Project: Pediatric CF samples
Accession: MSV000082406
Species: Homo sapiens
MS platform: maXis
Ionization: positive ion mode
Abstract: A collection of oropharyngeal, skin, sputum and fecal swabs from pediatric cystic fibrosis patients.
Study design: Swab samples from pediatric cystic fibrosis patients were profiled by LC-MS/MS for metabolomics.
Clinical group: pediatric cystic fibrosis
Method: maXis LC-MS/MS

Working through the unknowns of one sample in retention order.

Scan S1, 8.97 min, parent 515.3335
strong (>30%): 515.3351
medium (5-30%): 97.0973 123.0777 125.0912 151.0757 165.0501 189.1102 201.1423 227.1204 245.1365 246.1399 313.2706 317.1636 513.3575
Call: Fragments with one fitting formula: 151.0757 C9H11O2+.

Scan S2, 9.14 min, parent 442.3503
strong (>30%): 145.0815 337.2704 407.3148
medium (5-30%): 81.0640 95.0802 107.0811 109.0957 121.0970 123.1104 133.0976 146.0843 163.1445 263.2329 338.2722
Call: Ion formula probably C25H48NO5+. Much of the strong signal is not assigned to this ion.

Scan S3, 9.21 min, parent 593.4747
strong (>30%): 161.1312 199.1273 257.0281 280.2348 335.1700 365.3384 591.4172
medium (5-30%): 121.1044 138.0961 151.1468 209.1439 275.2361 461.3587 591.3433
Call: Ion formula probably C36H65O6+. Much of the strong signal is not assigned to this ion.
